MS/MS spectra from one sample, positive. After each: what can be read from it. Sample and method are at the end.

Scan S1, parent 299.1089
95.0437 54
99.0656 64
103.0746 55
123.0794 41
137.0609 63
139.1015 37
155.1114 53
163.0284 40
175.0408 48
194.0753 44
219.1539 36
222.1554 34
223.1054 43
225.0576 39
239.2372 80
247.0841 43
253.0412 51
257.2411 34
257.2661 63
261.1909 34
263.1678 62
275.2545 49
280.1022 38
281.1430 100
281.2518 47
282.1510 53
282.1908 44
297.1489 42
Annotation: Losses from the precursor: SO3 to 219.1539, C6H8O6 to 123.0794. No confident formula. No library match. tR 3.8 min.

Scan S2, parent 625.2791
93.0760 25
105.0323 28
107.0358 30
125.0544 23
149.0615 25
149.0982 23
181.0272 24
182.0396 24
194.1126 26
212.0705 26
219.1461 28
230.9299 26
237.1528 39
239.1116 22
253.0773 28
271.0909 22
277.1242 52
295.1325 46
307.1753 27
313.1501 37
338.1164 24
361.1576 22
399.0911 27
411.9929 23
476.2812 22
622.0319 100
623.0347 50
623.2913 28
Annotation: The ion is C38H41O8+. A better scan would help confirm this. Much of the strong signal is not assigned to this ion. tR 3.7 min.

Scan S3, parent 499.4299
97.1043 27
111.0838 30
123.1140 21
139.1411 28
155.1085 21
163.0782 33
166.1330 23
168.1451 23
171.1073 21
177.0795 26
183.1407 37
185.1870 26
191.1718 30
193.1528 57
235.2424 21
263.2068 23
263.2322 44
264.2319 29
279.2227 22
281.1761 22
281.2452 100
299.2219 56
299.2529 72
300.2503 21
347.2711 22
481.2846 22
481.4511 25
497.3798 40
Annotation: Tentative composition C30H59O5+. A better scan would help confirm this. Much of the strong signal is not assigned to this ion. tR 8.7 min.

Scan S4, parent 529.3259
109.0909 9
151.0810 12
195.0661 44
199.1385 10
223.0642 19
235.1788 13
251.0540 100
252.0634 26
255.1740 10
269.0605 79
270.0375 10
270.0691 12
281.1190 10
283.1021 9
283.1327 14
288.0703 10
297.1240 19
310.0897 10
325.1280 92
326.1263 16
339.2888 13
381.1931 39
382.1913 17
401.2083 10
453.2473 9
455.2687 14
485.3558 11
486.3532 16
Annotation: Formula candidates: C30H45N2O6+, score 0.11. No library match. tR 7.8 min.

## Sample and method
Sample origin: Homo sapiens
Mass spectrometer: maXis
Study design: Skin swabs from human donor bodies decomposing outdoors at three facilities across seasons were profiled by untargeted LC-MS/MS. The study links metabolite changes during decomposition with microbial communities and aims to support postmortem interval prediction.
Sample: clinical group: deceased; treatment: decomposition of donor body outdoors; extract: 80% methanol; method: reverse phase C18, positive ESI, maXis II; material: skin swab
Data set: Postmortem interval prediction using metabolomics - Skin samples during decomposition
